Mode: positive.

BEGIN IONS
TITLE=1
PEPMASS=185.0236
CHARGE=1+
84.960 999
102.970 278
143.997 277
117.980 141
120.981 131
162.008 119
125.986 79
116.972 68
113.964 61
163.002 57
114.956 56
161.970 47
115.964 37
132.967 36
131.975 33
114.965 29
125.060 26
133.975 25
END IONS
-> Likely inorganic or metal-containing ion. It comes off at 1.2 min.

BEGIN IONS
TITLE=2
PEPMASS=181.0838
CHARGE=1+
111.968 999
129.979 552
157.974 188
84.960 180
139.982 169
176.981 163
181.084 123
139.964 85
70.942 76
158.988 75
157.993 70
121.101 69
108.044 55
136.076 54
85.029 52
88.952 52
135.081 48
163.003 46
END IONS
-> Likely inorganic or metal-containing ion. A better scan would help confirm this. It comes off at 1.3 min.

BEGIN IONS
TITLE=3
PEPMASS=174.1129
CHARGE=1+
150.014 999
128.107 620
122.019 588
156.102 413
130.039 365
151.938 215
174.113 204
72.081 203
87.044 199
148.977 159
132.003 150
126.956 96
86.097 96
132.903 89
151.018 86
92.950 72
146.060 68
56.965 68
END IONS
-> Likely formula C8H15NO3 ([M+H]+, ion C8H16NO3+). Some main peaks are unassigned, so the spectrum may be mixed. It comes off at 1.4 min.

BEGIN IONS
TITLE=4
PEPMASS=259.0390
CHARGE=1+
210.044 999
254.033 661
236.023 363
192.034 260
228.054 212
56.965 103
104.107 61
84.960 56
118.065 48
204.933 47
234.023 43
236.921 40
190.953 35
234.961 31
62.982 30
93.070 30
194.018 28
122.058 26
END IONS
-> Likely metal adduct ion. It comes off at 1.5 min.

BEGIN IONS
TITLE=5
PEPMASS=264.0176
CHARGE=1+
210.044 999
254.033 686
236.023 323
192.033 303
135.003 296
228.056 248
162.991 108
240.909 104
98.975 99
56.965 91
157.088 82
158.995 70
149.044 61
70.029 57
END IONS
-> Neutral losses: CO to 236.023. Small ions: 70.029 C3H4NO+. It comes off at 1.5 min.

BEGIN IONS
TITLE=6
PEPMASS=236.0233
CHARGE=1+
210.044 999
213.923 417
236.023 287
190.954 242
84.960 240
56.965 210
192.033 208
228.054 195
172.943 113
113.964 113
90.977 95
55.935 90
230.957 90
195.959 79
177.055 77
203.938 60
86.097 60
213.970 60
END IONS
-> Likely inorganic or metal-containing ion. It comes off at 1.5 min.

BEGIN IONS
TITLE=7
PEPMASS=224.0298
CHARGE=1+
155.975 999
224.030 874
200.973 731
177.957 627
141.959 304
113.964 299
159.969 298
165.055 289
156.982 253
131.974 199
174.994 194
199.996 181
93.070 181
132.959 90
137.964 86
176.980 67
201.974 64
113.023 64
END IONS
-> Likely inorganic or metal-containing ion. It comes off at 1.6 min.

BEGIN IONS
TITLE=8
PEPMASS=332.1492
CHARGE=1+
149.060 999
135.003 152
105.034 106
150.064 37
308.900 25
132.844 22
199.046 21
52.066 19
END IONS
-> [M+NH4]+ of C18H18O5; probably Diethylene glycol dibenzoate, O=C(OCCOCCOC(=O)c1ccccc1)c1ccccc1 or a near isomer. Likely class: Benzene and substituted derivatives. It comes off at 1.6 min.
Peak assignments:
  105.034 C7H5O+
  149.060 C9H9O2+ (loss of C9H13NO3)
Chance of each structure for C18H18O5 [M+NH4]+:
  Diethylene glycol dibenzoate, O=C(OCCOCCOC(=O)c1ccccc1)c1ccccc1 0.48
  something else 0.52

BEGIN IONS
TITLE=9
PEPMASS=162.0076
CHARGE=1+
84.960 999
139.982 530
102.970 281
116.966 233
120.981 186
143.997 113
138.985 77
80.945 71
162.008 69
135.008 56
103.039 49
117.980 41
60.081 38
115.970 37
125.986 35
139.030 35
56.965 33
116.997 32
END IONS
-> Likely inorganic or metal-containing ion. It comes off at 1.9 min.

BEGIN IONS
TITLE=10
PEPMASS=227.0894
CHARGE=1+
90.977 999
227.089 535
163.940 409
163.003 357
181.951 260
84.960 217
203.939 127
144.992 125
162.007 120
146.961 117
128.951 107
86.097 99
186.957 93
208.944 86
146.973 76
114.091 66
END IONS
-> Unknown. It comes off at 2.0 min.

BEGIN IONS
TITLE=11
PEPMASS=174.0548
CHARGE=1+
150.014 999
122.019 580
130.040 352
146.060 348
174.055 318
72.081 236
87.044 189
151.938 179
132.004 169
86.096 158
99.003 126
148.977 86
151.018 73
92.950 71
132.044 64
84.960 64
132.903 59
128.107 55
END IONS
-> The ion is C10H8NO2+. A better scan would help confirm this. Some main peaks are unassigned, so the spectrum may be mixed. It comes off at 2.0 min.

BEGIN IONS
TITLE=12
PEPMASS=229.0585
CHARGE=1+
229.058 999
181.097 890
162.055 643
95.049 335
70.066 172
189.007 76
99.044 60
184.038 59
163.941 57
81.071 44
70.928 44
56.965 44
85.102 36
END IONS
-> Small ions: 99.044 C5H7O2+, 95.049 C6H7O+, 70.066 C4H8N+. It comes off at 2.1 min.

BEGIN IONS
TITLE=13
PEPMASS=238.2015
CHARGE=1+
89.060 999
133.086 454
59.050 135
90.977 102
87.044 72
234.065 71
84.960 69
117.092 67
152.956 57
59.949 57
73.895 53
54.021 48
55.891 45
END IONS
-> Best ion formula, uncertain: C11H28NO4+. The call may need more than this one scan. It comes off at 2.2 min.
Peak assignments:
  59.050 C3H7O+ (loss of C8H21NO3)
  87.044 C4H7O2+ (loss of C7H21NO2)
  89.060 C4H9O2+ (loss of C7H19NO2)
  117.092 C6H13O2+ (loss of C5H15NO2)

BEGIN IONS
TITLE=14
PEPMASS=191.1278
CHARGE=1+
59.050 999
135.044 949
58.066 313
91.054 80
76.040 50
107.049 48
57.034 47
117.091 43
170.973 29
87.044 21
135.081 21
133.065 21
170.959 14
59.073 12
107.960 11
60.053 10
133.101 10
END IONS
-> Best ion formula, uncertain: C9H19O4+. Some main peaks are unassigned, so the spectrum may be mixed. It comes off at 2.2 min.

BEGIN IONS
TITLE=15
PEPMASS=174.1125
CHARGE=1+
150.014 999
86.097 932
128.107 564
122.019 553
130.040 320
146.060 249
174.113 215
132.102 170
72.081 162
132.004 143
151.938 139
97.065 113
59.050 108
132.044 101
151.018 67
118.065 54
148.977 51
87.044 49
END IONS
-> Likely formula C8H15NO3 ([M+H]+, ion C8H16NO3+). It comes off at 2.2 min.
